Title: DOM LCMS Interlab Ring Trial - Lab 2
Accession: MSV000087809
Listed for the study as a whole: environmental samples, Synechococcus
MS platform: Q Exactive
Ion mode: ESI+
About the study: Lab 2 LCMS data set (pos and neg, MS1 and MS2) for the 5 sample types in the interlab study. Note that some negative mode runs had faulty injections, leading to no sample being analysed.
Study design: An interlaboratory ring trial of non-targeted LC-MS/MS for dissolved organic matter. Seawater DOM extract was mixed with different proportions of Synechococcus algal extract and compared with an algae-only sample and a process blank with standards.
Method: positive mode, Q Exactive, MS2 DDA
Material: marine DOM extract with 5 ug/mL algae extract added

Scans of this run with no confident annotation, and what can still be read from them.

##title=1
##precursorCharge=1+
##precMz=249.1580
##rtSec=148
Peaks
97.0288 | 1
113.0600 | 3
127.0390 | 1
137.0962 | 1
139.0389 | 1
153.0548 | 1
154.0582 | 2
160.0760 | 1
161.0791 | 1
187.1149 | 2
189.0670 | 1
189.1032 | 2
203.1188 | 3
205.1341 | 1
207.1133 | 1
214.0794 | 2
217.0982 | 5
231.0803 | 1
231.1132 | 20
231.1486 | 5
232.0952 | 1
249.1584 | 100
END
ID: Ion formula C12H22N2NaO2+; adduct and structure open. Another ion of the same compound would help confirm this.

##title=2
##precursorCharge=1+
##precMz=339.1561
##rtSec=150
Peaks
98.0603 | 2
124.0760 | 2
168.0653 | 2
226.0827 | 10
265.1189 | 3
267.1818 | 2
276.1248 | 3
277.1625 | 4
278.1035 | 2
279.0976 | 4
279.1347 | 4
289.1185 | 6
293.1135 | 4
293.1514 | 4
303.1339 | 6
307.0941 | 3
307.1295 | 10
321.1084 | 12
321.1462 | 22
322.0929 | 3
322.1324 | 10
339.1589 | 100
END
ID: Neutral losses: H2O to 321.1462, CH4O to 307.1295, 2 H2O to 303.1339, C2H6O to 293.1135. By mass alone: 124.0760 C7H10NO+, 98.0603 C5H8NO+.

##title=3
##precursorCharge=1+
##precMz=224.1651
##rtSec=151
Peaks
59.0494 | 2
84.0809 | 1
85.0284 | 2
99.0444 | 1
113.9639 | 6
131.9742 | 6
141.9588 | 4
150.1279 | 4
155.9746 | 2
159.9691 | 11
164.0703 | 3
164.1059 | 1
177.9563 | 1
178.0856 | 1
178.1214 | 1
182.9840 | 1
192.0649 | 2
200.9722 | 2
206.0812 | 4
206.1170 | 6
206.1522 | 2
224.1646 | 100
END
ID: Ion formula probably C13H22NO2+. The call may need more than this one scan.

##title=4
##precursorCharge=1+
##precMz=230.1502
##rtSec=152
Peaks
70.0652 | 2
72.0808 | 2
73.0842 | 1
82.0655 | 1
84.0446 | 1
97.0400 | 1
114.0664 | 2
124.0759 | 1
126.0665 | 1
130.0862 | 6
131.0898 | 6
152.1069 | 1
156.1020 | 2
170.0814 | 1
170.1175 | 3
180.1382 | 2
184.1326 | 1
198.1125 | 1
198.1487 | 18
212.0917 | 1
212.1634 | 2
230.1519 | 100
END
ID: By mass alone: 170.1175 C9H16NO2+, 170.0814 C8H12NO3+, 156.1020 C8H14NO2+, 130.0862 C6H12NO2+, 126.0665 C5H8N3O+, 124.0759 C7H10NO+, 114.0664 C4H8N3O+, 84.0446 C4H6NO+, 72.0808 C4H10N+, 70.0652 C4H8N+.

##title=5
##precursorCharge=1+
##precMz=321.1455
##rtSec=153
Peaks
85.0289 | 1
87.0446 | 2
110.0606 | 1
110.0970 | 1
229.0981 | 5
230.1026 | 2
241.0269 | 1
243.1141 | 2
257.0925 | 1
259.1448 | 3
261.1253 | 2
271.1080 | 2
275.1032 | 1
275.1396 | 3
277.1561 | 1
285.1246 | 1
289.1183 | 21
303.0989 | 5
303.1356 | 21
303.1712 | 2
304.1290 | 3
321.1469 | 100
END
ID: Neutral losses: H2O to 303.1356, CH4O to 289.1183, CH2O2 to 275.1396, C2H4O2 to 261.1253. Formula candidates: C16H21N2O5+ (score 0.86, explains 77%). If right, neutral C16H20N2O5, [M+H]+. If C16H21N2O5+: assigned ions: 303.1356 C16H19N2O4+, 289.1183 C15H17N2O4+, 285.1246 C16H17N2O3+, 277.1561 C15H21N2O3+, 275.1396 C15H19N2O3+, 275.1032 C14H15N2O4+, 271.1080 C15H15N2O3+, 259.1448 C15H19N2O2+, 257.0925 C14H13N2O3+, 243.1141 C14H15N2O2+, 229.0981 C13H13N2O2+, 110.0970 C7H12N+, 110.0606 C6H8NO+, 87.0446 C4H7O2+, 85.0289 C4H5O2+.

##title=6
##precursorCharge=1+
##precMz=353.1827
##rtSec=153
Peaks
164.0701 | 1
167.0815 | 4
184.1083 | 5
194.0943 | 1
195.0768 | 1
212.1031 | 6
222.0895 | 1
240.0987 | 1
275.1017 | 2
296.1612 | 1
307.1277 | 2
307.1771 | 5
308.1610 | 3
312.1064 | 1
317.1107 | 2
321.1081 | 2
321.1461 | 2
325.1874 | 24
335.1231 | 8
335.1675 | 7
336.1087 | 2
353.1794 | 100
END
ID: Neutral losses: CO to 325.1874, CH3NO to 308.1610, CH2O2 to 307.1771. By mass alone: 167.0815 C8H11N2O2+.

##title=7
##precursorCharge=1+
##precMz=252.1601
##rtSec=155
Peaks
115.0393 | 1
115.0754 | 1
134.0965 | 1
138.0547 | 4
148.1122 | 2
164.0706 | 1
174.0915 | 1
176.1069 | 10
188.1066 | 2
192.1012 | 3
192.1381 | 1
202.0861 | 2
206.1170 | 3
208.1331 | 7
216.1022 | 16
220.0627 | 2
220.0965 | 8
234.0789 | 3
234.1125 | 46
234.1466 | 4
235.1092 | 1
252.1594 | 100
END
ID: Ion formula probably C14H22NO3+. Another ion of the same compound would help confirm this.

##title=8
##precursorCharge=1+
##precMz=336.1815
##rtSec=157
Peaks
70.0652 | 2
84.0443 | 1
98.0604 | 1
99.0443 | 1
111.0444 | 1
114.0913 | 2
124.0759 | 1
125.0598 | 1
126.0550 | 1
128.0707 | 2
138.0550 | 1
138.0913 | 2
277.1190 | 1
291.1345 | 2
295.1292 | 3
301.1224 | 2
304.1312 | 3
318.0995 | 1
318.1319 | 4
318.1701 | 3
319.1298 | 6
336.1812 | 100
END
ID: Neutral losses: H2O to 318.1701. By mass alone: 138.0913 C8H12NO+, 138.0550 C7H8NO2+, 128.0707 C6H10NO2+, 126.0550 C6H8NO2+, 125.0598 C7H9O2+, 124.0759 C7H10NO+, 114.0913 C6H12NO+, 111.0444 C6H7O2+, 99.0443 C5H7O2+, 98.0604 C5H8NO+, 84.0443 C4H6NO+, 70.0652 C4H8N+. Possible markers: 84.0443 (glutamate or glutamine fragment), 70.0652 (proline immonium).

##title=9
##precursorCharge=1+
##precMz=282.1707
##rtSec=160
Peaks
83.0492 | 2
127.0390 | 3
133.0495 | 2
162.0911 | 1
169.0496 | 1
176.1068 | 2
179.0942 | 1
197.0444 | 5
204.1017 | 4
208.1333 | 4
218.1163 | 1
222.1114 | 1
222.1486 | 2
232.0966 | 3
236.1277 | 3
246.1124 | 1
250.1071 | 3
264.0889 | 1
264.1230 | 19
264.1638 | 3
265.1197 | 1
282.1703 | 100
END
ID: Ion C15H24NO4+, likely [M+H]+ of C15H23NO4; structure open.

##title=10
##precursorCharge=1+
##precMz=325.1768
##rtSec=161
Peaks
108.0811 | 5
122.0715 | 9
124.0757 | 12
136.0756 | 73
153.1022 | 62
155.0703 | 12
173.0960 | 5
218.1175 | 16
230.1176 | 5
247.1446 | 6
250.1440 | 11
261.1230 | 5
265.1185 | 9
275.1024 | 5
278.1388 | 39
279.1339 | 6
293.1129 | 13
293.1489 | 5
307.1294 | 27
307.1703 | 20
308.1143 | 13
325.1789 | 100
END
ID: Neutral losses: C2H5NO2 to 250.1440. Formula candidates: C16H25N2O5+ (score 0.70, explains 71%). If right, neutral C16H24N2O5, [M+H]+. If C16H25N2O5+: main product ions: 293.1489 C15H21N2O4+, 279.1339 C14H19N2O4+, 278.1388 C15H20NO4+, 265.1185 C13H17N2O4+, 261.1230 C14H17N2O3+, 250.1440 C14H20NO3+, 247.1446 C14H19N2O2+, 230.1176 C14H16NO2+, 218.1175 C13H16NO2+, 173.0960 C12H13O+, 155.0703 C8H11O3+, 153.1022 C8H13N2O+, 136.0756 C8H10NO+, 124.0757 C7H10NO+, 108.0811 C7H10N+.

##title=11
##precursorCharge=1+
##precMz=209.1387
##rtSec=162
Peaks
59.0494 | 100 "C3H7O+ (loss of C6H14O4)"
84.9599 | 8
89.0599 | 62 "C4H9O2+ (loss of C5H12O3)"
103.0757 | 96 "C5H11O2+ (loss of C4H10O3)"
107.0705 | 4
123.0806 | 14
133.0859 | 21 "C6H13O3+ (loss of C3H8O2)"
143.9968 | 3
147.0804 | 3
147.1016 | 7 "C7H15O3+ (loss of C2H6O2)"
149.0710 | 3
149.0965 | 4
163.0749 | 2
164.1073 | 3
168.0654 | 3
177.1111 | 3
191.0813 | 8
191.1168 | 5
191.1535 | 3
192.0771 | 3
192.1018 | 3
192.1380 | 3
END
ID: Likely COCCOCCOCCOCCO (C9H20O5, [M+H]+). Class: Organooxygen compounds.
Structure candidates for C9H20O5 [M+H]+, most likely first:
  0.81 COCCOCCOCCOCCO
  0.19 something else

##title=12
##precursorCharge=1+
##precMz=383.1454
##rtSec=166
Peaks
70.0651 | 6 "C4H8N+"
274.1087 | 7 "C15H16NO4+ (loss of C2H7NO4)"
291.0971 | 7 "C14H15N2O5+ (loss of C3H8O3)"
302.1044 | 6
305.1126 | 13 "C15H17N2O5+ (loss of C2H6O3)"
319.0908 | 10
319.1266 | 9 "C13H21NO8+•"
320.1138 | 6 "C16H18NO6+ (loss of CH5NO2)"
321.1447 | 12 "C16H21N2O5+ (loss of CH2O3)"
323.1246 | 10 "C15H19N2O6+ (loss of C2H4O2)"
333.1085 | 13 "C16H17N2O6+ (loss of CH6O2)"
337.1410 | 10 "C16H21N2O6+ (loss of CH2O2)"
347.1205 | 12
348.1079 | 11 "C17H18NO7+ (loss of H2O + NH3)"
348.1490 | 7
351.1191 | 57 "C16H19N2O7+ (loss of CH4O)"
351.1574 | 8
365.1345 | 46 "C17H21N2O7+ (loss of H2O)"
365.1728 | 12
366.1166 | 20
366.1594 | 7
383.1445 | 100 "precursor"
END
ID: Ion C17H23N2O8+, likely [M+H]+ of C17H22N2O8; structure open.

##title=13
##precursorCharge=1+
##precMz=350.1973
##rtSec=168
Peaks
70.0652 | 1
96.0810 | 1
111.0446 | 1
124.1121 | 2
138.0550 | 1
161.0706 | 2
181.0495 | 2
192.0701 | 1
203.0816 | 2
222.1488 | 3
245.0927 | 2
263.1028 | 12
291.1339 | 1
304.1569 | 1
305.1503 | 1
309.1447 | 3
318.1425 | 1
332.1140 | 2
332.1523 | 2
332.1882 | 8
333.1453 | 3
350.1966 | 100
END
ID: By mass alone: 138.0550 C7H8NO2+, 124.1121 C8H14N+, 111.0446 C6H7O2+, 96.0810 C6H10N+, 70.0652 C4H8N+.

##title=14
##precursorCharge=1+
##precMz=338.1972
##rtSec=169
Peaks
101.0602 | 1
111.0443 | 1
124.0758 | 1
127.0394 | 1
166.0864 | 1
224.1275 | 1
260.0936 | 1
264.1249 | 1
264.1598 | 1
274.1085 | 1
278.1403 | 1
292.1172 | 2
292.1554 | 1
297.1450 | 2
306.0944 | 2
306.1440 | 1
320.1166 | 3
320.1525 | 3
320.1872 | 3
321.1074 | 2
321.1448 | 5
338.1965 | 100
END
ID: Neutral losses: H2O to 320.1872, C2H6O to 292.1554. By mass alone: 127.0394 C6H7O3+, 124.0758 C7H10NO+, 111.0443 C6H7O2+, 101.0602 C5H9O2+.

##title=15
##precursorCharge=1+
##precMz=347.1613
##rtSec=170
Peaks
86.0967 | 1
125.0596 | 1
150.1284 | 2
208.1332 | 1
213.1037 | 2
227.1180 | 3
242.1047 | 5
255.1142 | 5
255.1503 | 2
283.1078 | 2
287.1393 | 4 "C16H19N2O3+ (loss of C2H4O2)"
306.1436 | 1
312.1160 | 1
315.1341 | 100 "C17H19N2O4+ (loss of CH4O)"
329.1117 | 2
329.1490 | 3
347.1610 | 88 "precursor"
END
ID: Tentatively COc1cc(-c2nc3c(n2O)C(=O)CC(C)(C)C3)cc(OC)c1OC or a related isomer (C18H22N2O5, [M+H]+).
